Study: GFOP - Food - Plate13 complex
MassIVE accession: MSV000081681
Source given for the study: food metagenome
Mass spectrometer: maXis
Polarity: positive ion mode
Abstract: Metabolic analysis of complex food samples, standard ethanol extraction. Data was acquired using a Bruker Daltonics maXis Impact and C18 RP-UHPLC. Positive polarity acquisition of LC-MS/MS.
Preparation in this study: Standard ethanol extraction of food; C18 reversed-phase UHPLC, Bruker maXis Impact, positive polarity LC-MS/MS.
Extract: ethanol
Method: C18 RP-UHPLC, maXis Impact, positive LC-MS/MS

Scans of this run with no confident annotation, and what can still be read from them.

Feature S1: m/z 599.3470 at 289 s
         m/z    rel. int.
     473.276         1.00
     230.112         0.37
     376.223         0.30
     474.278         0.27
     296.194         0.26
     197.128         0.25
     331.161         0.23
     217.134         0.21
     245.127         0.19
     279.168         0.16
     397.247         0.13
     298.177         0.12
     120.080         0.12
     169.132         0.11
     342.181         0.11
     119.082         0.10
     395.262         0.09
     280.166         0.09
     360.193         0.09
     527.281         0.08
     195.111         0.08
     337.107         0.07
Fragments with one fitting formula: 120.080 C8H10N+.

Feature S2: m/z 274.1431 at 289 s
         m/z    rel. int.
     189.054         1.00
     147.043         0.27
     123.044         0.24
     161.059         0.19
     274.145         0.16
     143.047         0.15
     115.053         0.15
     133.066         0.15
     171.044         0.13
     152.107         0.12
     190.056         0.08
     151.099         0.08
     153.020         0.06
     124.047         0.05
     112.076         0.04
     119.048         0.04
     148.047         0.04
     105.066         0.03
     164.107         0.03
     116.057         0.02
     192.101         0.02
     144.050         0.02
Peaks explained: 189.054 C11H9O3+, 161.059 C10H9O2+, 147.043 C9H7O2+, 123.044 C7H7O2+. [M+H]+ of C16H19NO3; best candidate, uncertain: O=C(C=CC=Cc1ccc(O)c(O)c1)N1CCCCC1. Confidence 0.65.
Candidates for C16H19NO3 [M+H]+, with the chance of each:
- O=C(C=CC=Cc1ccc(O)c(O)c1)N1CCCCC1: 0.65
- O=C(C=CC=Cc1cccc(O)c1O)N1CCCCC1 (in silico): 0.03
- none of these: 0.32

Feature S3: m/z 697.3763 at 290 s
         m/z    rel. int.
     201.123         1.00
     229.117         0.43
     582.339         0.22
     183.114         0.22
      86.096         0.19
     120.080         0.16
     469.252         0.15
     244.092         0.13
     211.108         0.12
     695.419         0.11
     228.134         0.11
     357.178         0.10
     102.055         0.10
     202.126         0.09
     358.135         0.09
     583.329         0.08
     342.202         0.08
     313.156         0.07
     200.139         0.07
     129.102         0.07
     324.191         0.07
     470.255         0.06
Fragments with one fitting formula: 120.080 C8H10N+, 102.055 C4H8NO2+, 86.096 C5H12N+. Commonly read as 120.080 (phenylalanine immonium), 86.096 (leucine or isoleucine immonium), though other structures fit.

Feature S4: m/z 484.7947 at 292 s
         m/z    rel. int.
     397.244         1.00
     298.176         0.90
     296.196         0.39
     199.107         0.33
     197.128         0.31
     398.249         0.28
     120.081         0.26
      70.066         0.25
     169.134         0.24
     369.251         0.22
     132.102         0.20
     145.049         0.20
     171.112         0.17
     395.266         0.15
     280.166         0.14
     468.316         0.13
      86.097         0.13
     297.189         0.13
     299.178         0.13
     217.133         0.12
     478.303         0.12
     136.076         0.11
Fragments with one fitting formula: 169.134 C9H17N2O+, 136.076 C8H10NO+, 132.102 C6H14NO2+, 120.081 C8H10N+, 86.097 C5H12N+. Commonly read as 120.081 (phenylalanine immonium), though other structures fit.

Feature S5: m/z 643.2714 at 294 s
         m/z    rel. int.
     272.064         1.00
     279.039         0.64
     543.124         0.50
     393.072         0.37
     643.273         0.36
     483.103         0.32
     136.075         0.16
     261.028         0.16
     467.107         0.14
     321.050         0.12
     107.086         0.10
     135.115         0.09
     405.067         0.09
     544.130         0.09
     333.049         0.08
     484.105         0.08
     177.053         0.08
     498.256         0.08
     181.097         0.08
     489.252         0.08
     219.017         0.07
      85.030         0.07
Fragments with one fitting formula: 107.086 C8H11+.

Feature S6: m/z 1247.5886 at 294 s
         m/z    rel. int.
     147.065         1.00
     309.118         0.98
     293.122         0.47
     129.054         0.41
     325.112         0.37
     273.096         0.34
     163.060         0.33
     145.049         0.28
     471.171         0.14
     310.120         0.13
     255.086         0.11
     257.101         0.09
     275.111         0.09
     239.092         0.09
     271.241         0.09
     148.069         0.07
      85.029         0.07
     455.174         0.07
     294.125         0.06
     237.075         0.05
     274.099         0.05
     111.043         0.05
Tentatively C=CC(C)(CCC=C(C)CCC=C(C)CCC=C(C)COC1OC(COC2OC(C)C(O)C(O)C2O)C(OC2OC(C)C(OC3OC(CO)C(O)C(O)C3O)C(O)C2O)C(O)C1O)OC1OC(CO)C(O)C(O)C1OC1OC(CO)C(O)C(O)C1O or a related isomer (C56H94O30, [M+H]+). Likely class: Prenol lipids. Confidence 0.52.
Candidates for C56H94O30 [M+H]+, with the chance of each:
- C=CC(C)(CCC=C(C)CCC=C(C)CCC=C(C)COC1OC(COC2OC(C)C(O)C(O)C2O)C(O)C(OC2OC(C)C(O)C(O)C2O)C1OC1OC(CO)C(O)C(O)C1O)OC1OC(CO)C(O)C(O)C1OC1OC(CO)C(O)C(O)C1O: 0.30
- C=CC(C)(CCC=C(C)CCC=C(C)CCC=C(C)COC1OC(COC2OC(C)C(O)C(O)C2O)C(OC2OC(C)C(OC3OC(CO)C(O)C(O)C3O)C(O)C2O)C(O)C1O)OC1OC(CO)C(O)C(O)C1OC1OC(CO)C(O)C(O)C1O: 0.23
- C=CC(C)(CCC=C(C)CCC=C(C)CCC=C(C)COC1OC(COC2OC(C)C(O)C(O)C2O)C(OC2OC(C)C(O)C(O)C2O)C(O)C1O)OC1OC(CO)C(OC2OC(CO)C(O)C(O)C2O)C(O)C1OC1OC(CO)C(O)C(O)C1O: 0.06
- none of these: 0.41

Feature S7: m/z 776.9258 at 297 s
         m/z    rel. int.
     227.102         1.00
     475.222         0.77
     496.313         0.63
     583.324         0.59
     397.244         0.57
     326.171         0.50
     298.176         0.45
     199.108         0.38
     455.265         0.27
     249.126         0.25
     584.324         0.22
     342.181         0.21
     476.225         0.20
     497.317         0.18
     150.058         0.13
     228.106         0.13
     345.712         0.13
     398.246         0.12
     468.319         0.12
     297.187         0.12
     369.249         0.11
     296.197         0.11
No annotation.

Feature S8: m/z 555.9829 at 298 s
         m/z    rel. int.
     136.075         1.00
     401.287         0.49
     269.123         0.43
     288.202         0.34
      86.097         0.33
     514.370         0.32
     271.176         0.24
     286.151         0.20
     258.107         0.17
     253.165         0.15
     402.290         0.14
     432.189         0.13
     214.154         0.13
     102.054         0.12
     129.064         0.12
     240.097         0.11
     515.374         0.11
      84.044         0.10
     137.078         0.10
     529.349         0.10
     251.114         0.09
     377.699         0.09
Fragments with one fitting formula: 102.054 C4H8NO2+, 86.097 C5H12N+, 84.044 C4H6NO+. Commonly read as 86.097 (leucine or isoleucine immonium), though other structures fit.

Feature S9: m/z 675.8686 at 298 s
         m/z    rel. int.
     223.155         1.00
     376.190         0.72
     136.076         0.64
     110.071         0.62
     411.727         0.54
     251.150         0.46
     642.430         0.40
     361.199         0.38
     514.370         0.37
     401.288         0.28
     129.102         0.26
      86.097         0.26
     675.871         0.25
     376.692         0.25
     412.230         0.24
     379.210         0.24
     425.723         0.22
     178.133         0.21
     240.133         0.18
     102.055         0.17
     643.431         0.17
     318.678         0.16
Fragments with one fitting formula: 136.076 C8H10NO+, 102.055 C4H8NO2+, 86.097 C5H12N+. Commonly read as 136.076 (tyrosine immonium), 86.097 (leucine or isoleucine immonium), though other structures fit.

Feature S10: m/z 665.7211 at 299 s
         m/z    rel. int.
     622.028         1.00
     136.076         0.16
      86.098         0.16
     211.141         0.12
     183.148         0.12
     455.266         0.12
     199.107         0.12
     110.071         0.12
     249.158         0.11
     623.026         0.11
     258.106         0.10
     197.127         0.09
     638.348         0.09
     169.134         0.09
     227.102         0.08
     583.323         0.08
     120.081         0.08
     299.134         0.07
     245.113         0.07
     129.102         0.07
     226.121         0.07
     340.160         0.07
Fragments with one fitting formula: 136.076 C8H10NO+, 120.081 C8H10N+. Commonly read as 136.076 (tyrosine immonium), though other structures fit.

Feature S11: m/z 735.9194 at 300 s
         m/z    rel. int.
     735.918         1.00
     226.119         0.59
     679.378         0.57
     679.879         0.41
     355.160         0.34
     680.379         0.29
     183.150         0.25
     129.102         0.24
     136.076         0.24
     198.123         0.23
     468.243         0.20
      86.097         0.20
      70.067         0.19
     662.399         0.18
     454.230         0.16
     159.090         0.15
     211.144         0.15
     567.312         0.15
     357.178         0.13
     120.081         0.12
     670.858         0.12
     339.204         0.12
Fragments with one fitting formula: 129.102 C6H13N2O+, 120.081 C8H10N+, 86.097 C5H12N+. Commonly read as 120.081 (phenylalanine immonium), 86.097 (leucine or isoleucine immonium), though other structures fit.

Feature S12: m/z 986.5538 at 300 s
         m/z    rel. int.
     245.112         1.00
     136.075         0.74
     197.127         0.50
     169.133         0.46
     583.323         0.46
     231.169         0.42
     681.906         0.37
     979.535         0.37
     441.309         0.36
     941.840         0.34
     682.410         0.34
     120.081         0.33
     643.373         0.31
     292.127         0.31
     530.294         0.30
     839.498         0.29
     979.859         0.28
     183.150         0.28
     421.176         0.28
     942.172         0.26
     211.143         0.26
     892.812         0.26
Fragments with one fitting formula: 169.133 C9H17N2O+, 120.081 C8H10N+. Commonly read as 120.081 (phenylalanine immonium), though other structures fit.

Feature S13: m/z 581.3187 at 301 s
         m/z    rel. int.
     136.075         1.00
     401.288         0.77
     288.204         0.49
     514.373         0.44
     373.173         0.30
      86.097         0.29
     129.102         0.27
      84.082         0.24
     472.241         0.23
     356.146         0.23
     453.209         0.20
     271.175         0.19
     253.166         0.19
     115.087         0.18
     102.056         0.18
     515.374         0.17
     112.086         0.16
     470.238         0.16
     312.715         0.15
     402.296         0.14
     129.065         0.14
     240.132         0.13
Fragments with one fitting formula: 129.065 C5H9N2O2+, 112.086 C5H10N3+, 102.056 C4H8NO2+, 86.097 C5H12N+. Commonly read as 86.097 (leucine or isoleucine immonium), though other structures fit.

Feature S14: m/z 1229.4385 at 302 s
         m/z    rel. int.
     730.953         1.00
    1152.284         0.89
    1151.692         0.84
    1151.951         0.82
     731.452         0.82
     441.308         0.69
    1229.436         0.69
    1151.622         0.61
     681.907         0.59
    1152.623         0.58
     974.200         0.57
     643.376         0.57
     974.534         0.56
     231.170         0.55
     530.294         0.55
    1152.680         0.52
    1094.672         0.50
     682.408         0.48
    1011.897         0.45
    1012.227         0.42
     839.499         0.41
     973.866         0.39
No confident match or formula.

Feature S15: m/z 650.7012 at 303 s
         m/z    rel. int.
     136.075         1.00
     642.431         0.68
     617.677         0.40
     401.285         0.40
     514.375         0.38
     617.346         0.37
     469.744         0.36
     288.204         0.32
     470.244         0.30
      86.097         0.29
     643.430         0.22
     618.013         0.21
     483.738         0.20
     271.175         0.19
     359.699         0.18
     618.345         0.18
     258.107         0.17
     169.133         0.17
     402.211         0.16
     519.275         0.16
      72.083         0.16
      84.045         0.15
Fragments with one fitting formula: 86.097 C5H12N+, 84.045 C4H6NO+. Commonly read as 86.097 (leucine or isoleucine immonium), 84.045 (glutamate or glutamine fragment), though other structures fit.

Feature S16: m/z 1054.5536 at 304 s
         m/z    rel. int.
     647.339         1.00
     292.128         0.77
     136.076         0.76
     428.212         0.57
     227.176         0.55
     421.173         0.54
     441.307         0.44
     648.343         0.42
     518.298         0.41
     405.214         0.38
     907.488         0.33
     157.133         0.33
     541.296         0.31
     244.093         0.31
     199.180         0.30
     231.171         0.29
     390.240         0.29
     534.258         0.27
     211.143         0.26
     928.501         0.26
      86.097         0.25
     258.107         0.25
Tentative composition C55H74N9O12+. The selected precursor is its M+2 isotope peak. Confidence 0.72.

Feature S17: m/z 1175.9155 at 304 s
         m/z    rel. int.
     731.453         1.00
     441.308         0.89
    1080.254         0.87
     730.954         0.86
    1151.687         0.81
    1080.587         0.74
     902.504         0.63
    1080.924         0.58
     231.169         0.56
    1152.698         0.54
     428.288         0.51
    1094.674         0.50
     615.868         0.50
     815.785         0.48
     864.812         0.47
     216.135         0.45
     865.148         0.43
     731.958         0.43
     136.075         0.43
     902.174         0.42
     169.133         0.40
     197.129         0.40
Fragments with one fitting formula: 169.133 C9H17N2O+.

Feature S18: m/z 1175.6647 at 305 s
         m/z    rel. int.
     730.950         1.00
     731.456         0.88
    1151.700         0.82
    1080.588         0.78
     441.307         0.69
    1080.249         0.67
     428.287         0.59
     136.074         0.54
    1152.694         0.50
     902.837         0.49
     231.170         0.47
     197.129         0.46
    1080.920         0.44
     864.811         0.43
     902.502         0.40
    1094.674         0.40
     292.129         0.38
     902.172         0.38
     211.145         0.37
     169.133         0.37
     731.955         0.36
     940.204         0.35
Unknown.

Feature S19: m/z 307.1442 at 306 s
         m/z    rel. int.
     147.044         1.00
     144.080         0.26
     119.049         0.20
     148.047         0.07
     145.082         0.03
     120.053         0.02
[M+H]+ of C19H18N2O2; best candidate, uncertain: O=C(C=Cc1ccc(O)cc1)NCCc1c[nH]c2ccccc12. Confidence 0.57.
Candidates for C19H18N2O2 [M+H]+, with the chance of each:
- O=C(C=Cc1ccc(O)cc1)NCCc1c[nH]c2ccccc12: 0.57
- O=C(C=Cc1ccc(O)cc1)NCCc1cc2ccccc2[nH]1: 0.03
- none of these: 0.40

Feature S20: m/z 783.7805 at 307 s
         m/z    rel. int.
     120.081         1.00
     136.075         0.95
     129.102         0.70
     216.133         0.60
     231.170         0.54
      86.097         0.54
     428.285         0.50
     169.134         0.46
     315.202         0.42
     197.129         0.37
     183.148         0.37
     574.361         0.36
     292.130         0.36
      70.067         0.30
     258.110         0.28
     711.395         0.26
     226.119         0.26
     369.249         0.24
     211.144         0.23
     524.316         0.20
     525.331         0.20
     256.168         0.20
Fragments with one fitting formula: 169.134 C9H17N2O+, 129.102 C6H13N2O+, 120.081 C8H10N+, 86.097 C5H12N+. Commonly read as 120.081 (phenylalanine immonium), 86.097 (leucine or isoleucine immonium), though other structures fit.

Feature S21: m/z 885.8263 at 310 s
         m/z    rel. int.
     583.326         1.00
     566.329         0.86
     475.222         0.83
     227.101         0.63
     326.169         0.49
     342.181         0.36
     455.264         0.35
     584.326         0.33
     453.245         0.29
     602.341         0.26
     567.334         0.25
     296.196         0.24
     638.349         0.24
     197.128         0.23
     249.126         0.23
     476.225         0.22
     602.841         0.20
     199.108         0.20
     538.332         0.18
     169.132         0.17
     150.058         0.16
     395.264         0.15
Unknown.

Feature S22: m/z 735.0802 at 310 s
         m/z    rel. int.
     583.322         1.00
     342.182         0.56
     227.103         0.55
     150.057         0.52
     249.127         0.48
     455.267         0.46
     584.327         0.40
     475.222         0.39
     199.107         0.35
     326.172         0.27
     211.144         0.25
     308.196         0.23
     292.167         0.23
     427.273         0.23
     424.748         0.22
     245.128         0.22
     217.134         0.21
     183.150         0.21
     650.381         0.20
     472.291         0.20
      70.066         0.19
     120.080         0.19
Fragments with one fitting formula: 120.080 C8H10N+. Commonly read as 120.080 (phenylalanine immonium), though other structures fit.
